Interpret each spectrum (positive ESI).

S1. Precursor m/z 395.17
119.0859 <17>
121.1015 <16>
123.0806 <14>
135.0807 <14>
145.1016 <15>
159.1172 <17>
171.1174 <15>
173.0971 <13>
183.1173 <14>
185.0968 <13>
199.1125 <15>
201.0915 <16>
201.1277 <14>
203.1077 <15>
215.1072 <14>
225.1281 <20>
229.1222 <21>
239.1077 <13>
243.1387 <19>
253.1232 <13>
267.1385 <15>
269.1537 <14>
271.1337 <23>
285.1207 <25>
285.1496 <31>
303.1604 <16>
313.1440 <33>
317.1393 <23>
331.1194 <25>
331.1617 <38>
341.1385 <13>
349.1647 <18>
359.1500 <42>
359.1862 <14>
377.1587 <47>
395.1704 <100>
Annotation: Low-mass fragments fit 171.1174 C13H15+, 159.1172 C12H15+, 145.1016 C11H13+, 121.1015 C9H13+, 119.0859 C9H11+. Retention 322 s.

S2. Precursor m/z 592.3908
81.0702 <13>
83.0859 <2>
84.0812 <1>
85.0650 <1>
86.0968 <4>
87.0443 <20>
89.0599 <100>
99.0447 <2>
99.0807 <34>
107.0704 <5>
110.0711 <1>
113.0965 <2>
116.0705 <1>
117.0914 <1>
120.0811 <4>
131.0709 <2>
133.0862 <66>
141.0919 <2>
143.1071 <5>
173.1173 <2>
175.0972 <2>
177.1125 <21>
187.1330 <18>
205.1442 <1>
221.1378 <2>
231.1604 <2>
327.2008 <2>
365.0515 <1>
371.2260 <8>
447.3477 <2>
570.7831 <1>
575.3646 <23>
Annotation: Low-mass fragments fit 133.0862 C6H13O3+, 99.0807 C6H11O+, 89.0599 C4H9O2+, 87.0443 C4H7O2+, 81.0702 C6H9+. Commonly read as 133.0862 (polyethylene glycol unit), 89.0599 (polyethylene glycol unit), though other structures fit. Retention 318 s.

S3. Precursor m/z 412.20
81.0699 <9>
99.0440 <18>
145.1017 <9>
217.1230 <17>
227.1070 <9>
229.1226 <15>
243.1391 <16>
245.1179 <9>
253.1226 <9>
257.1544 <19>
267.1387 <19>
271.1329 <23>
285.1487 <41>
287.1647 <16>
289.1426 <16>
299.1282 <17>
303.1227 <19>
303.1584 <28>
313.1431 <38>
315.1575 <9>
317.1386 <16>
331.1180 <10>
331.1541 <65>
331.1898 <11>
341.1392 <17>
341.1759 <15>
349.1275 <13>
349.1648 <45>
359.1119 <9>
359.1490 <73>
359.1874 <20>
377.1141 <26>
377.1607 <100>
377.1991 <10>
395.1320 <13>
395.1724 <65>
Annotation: Low-mass fragments fit 145.1017 C11H13+, 99.0440 C5H7O2+, 81.0699 C6H9+. Retention 333 s.

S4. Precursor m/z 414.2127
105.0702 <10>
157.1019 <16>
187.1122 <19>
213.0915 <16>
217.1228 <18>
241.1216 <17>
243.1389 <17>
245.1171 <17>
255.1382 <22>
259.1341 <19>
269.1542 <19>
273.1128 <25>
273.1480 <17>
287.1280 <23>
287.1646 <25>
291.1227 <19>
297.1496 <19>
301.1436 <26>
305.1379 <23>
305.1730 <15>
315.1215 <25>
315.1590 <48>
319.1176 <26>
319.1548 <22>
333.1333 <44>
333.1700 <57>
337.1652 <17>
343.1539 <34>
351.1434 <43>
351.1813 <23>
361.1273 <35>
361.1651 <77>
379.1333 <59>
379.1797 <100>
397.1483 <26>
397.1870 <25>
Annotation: Low-mass fragments fit 157.1019 C12H13+, 105.0702 C8H9+. Retention 331 s.

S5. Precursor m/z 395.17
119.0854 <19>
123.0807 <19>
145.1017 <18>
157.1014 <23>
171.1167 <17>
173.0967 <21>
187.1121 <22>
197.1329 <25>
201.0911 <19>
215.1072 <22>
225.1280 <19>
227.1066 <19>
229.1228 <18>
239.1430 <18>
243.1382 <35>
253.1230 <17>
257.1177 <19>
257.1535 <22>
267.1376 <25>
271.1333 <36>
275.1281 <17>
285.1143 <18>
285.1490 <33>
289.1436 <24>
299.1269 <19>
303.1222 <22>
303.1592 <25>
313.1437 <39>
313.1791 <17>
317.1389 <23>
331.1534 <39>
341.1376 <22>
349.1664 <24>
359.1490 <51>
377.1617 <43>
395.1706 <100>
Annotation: Low-mass fragments fit 171.1167 C13H15+, 157.1014 C12H13+, 145.1017 C11H13+, 123.0807 C8H11O+, 119.0854 C9H11+. Retention 316 s.

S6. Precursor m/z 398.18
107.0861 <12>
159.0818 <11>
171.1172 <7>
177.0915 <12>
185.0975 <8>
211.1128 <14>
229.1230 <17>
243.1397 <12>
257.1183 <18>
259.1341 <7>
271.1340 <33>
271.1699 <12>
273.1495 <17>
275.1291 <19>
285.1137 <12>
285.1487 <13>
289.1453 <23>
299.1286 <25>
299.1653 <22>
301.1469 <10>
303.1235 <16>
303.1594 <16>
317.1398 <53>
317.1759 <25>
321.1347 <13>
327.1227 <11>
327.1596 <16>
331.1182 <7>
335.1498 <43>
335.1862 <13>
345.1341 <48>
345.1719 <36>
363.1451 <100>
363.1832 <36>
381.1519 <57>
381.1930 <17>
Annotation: Low-mass fragments fit 171.1172 C13H15+, 107.0861 C8H11+. Retention 333 s.

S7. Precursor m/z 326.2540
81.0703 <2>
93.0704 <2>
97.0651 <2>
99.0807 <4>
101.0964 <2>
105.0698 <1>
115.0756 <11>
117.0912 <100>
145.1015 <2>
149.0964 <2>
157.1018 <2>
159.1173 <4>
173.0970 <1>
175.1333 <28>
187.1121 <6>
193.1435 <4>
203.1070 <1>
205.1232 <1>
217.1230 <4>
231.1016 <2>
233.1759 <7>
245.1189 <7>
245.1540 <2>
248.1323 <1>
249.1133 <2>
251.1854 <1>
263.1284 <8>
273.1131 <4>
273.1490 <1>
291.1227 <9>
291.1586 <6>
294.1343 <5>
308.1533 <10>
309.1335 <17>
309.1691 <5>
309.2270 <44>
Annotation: Low-mass fragments fit 117.0912 C6H13O2+, 115.0756 C6H11O2+. Retention 331 s.

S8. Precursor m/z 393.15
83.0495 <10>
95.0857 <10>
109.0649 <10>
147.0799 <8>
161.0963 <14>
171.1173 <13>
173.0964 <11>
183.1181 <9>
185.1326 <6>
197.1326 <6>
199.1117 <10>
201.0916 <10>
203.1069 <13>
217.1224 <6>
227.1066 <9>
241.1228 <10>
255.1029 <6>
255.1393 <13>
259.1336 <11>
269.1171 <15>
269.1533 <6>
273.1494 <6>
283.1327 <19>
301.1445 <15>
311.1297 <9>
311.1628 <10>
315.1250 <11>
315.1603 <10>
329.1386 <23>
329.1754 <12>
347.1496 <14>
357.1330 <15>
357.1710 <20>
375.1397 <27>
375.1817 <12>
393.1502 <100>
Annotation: Reads as calcium adduct ion (CaC15H31NO6S+). Confidence 0.64. Retention 324 s.

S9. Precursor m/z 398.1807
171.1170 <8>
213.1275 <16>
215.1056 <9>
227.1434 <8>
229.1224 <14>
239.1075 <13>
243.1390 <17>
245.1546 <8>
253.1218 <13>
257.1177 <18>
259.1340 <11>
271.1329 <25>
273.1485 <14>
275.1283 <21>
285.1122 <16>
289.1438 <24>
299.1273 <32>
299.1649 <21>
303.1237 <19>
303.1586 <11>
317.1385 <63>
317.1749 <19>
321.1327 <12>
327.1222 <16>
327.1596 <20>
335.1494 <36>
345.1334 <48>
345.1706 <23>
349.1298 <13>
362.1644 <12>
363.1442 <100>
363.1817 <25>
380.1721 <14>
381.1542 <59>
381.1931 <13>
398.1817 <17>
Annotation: Low-mass fragments fit 171.1170 C13H15+. Retention 311 s.

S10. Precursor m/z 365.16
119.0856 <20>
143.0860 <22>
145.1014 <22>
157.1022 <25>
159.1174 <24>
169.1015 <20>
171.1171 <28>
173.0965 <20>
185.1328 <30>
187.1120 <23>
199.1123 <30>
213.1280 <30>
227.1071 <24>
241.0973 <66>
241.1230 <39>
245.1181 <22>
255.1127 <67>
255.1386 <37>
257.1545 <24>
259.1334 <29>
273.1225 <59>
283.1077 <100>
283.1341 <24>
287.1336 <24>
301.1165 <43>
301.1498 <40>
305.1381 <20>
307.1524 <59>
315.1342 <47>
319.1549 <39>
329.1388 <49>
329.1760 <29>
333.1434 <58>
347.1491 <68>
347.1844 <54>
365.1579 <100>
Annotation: Low-mass fragments fit 171.1171 C13H15+, 159.1174 C12H15+, 145.1014 C11H13+, 143.0860 C11H11+, 119.0856 C9H11+. Retention 321 s.

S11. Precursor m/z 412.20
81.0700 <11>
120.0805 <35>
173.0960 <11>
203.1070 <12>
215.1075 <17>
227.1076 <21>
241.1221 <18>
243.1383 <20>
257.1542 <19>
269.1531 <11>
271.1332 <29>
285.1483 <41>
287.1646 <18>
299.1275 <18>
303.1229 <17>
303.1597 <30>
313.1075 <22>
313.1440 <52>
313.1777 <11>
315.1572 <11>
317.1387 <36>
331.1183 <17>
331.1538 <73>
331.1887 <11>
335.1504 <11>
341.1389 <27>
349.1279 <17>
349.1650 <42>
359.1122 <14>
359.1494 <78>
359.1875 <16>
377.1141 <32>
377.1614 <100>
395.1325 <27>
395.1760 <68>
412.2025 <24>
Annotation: Low-mass fragments fit 120.0805 C8H10N+, 81.0700 C6H9+. Commonly read as 120.0805 (phenylalanine immonium), though other structures fit. Retention 317 s.

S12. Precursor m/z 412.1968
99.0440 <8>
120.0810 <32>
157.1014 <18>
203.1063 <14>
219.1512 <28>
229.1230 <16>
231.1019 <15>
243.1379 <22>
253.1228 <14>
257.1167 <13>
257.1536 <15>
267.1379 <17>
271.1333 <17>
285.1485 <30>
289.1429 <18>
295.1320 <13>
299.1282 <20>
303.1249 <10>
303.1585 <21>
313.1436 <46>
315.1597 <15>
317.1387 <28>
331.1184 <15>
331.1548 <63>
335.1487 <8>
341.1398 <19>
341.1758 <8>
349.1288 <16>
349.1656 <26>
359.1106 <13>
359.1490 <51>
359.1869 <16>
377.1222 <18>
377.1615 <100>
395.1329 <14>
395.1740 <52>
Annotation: Low-mass fragments fit 157.1014 C12H13+, 120.0810 C8H10N+, 99.0440 C5H7O2+. Commonly read as 120.0810 (phenylalanine immonium), though other structures fit. Retention 323 s.

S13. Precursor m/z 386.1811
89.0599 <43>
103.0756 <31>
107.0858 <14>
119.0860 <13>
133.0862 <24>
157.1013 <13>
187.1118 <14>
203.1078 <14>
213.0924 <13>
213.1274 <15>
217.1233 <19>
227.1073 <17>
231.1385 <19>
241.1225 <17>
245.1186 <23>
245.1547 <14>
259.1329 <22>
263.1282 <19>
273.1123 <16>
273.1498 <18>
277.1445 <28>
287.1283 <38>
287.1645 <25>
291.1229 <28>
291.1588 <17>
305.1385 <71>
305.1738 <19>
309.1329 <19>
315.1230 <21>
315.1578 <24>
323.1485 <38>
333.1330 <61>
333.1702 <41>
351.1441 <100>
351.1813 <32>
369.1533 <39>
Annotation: Low-mass fragments fit 133.0862 C6H13O3+, 119.0860 C9H11+, 107.0858 C8H11+, 103.0756 C5H11O2+, 89.0599 C4H9O2+. Commonly read as 133.0862 (polyethylene glycol unit), 89.0599 (polyethylene glycol unit), though other structures fit. Retention 328 s.

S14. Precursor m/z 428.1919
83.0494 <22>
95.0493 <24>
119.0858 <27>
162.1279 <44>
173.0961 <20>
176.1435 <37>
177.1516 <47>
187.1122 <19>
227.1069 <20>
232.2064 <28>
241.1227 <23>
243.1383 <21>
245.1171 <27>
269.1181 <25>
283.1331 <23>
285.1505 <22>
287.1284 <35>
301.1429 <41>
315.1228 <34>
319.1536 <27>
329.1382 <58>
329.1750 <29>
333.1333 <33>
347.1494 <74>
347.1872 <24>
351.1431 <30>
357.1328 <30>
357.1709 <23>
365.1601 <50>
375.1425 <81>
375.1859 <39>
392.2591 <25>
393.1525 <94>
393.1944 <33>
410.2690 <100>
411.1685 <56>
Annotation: Low-mass fragments fit 162.1279 C11H16N+, 119.0858 C9H11+, 95.0493 C6H7O+, 83.0494 C5H7O+. Retention 326 s.

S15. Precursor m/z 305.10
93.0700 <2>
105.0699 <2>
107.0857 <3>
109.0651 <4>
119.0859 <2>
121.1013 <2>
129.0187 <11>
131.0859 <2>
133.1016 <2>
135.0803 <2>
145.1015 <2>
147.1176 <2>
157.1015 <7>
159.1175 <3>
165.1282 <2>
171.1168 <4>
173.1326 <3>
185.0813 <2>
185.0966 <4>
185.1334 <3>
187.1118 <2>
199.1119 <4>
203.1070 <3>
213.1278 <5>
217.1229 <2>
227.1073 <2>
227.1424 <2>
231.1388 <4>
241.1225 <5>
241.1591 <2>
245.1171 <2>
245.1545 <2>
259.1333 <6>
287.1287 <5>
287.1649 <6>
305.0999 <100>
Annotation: Low-mass fragments fit 171.1168 C13H15+, 145.1015 C11H13+, 129.0187 C5H5O4+, 109.0651 C7H9O+, 107.0857 C8H11+. Retention 319 s.

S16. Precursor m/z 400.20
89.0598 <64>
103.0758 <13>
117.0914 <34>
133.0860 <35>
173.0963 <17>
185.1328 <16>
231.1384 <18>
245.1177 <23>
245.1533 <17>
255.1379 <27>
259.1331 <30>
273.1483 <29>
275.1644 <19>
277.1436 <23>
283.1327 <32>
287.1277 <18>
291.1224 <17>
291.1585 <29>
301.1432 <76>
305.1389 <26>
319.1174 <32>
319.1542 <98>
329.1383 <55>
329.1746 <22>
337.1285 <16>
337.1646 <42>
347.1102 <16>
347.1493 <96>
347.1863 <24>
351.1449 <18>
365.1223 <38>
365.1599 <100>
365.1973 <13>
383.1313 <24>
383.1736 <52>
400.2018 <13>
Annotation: Low-mass fragments fit 133.0860 C6H13O3+, 117.0914 C6H13O2+, 103.0758 C5H11O2+, 89.0598 C4H9O2+. Commonly read as 133.0860 (polyethylene glycol unit), 89.0598 (polyethylene glycol unit), though other structures fit. Retention 318 s.

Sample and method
Source given for the study: environmental samples
Acquired on: Q Exactive
Sample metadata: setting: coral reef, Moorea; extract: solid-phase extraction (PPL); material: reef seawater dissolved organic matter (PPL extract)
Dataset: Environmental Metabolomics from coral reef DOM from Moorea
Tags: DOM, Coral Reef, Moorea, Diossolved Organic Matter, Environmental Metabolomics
